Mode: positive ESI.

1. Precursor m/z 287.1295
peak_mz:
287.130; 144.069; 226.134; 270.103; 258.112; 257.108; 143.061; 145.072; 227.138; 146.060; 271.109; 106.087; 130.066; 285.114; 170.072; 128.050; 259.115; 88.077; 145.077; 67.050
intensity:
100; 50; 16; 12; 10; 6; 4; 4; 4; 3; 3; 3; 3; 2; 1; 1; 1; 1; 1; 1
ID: Tentative composition C18H15N4+. Confidence 0.64. Retention time: 602 s.
Peak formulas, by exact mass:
- 130.066 C9H8N+
- 143.061 C9H7N2+
- 144.069 C9H8N2+•
- 270.103 C18H12N3+
- 287.130 C18H15N4+ (precursor)

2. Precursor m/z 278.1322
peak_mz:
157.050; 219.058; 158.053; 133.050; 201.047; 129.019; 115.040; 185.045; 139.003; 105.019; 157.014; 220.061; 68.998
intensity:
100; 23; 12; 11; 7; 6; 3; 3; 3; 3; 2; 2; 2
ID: [M+H]+ of C12H20O7, probably Triethyl citrate, CCOC(=O)CC(O)(CC(=O)OCC)C(=O)OCC. The selected precursor is its M+1 isotope peak. Confidence 0.78. Retention time: 583 s.

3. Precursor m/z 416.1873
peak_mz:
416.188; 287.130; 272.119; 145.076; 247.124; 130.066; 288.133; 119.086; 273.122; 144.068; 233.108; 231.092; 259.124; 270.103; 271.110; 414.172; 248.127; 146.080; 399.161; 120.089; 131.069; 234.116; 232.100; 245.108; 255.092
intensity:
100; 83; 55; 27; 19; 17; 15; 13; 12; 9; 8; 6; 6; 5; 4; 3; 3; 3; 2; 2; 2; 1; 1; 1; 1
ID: Low-mass fragments fit 145.076 C9H9N2+, 130.066 C9H8N+, 119.086 C9H11+. Often a marker: 130.066 (indole methylene); isomers are possible. Retention time: 612 s.

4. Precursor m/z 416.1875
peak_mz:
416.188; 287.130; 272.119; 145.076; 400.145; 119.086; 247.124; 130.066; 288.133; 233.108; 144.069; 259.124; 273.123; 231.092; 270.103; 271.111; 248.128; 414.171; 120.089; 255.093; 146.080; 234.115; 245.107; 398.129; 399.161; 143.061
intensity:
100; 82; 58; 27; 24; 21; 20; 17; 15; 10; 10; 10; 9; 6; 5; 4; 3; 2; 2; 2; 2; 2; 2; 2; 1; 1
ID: Low-mass fragments fit 145.076 C9H9N2+, 130.066 C9H8N+, 119.086 C9H11+. Often a marker: 130.066 (indole methylene); isomers are possible. Retention time: 590 s.

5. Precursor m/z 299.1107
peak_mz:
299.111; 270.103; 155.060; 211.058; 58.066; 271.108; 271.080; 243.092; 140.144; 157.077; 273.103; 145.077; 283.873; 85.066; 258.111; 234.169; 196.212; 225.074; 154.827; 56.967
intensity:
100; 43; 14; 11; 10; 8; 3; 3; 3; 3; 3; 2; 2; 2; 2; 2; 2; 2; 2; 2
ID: The ion is C12H20NaO7+. Retention time: 596 s.

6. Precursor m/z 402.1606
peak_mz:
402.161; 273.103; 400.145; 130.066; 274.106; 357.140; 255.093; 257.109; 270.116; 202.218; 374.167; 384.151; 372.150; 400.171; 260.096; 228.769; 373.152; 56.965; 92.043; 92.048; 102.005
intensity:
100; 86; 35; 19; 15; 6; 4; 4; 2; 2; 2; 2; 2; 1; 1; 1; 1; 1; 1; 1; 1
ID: Low-mass fragments fit 130.066 C9H8N+. Often a marker: 130.066 (indole methylene); isomers are possible. Formula candidates: C27H20N3O+, score 0.14. Retention time: 596 s.

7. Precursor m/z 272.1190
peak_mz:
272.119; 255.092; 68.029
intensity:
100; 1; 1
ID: Ion C18H14N3+, likely [M+H]+ of C18H13N3; structure open. Confidence 0.86. Retention time: 580 s.
Peak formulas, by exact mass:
- 255.092 C18H11N2+
- 272.119 C18H14N3+ (precursor)

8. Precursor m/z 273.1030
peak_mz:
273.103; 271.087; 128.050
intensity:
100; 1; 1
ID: The ion is C18H13N2O+. Retention time: 600 s.

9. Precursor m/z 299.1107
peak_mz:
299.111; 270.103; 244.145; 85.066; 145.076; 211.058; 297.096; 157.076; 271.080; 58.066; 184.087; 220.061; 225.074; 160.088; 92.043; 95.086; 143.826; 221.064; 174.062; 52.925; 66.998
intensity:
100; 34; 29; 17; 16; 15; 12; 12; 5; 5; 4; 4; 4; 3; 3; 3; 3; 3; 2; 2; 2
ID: The ion is C12H20NaO7+. A better scan would help confirm this. Retention time: 573 s.

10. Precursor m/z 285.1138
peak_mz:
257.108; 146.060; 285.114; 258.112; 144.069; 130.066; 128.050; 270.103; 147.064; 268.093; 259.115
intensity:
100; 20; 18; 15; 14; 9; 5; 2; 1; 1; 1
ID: Tentative composition C18H13N4+. Retention time: 590 s.

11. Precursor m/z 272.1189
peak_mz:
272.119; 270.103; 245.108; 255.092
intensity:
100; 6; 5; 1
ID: Ion C18H14N3+, likely [M+H]+ of C18H13N3; structure open. Retention time: 570 s.

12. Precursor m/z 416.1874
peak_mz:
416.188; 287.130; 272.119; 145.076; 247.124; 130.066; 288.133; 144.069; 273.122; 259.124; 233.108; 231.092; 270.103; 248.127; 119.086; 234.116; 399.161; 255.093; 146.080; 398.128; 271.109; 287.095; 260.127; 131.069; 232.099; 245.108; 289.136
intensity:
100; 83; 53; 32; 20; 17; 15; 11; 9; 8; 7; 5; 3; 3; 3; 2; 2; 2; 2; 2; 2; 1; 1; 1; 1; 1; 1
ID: Low-mass fragments fit 145.076 C9H9N2+, 130.066 C9H8N+. Often a marker: 130.066 (indole methylene); isomers are possible. Retention time: 567 s.

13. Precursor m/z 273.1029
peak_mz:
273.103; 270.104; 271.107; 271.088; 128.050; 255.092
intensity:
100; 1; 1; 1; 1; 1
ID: The ion is C18H13N2O+. A better scan would help confirm this. Retention time: 611 s.

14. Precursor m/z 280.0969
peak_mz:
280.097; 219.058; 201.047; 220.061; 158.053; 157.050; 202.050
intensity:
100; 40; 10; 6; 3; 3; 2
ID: Tentative composition C18H16OP+. The selected precursor is its M+1 isotope peak. Retention time: 603 s.

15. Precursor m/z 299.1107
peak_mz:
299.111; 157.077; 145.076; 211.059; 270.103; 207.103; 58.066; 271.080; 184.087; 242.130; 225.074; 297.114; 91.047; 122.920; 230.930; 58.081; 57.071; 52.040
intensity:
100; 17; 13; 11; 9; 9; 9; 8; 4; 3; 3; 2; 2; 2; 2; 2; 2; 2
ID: Tentative composition C12H20NaO7+. Retention time: 562 s.

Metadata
Source: Homo sapiens
Acquired on: Q Exactive
Treatment: Propionate
Time: 0.16 h
Material: cultured cells
Project: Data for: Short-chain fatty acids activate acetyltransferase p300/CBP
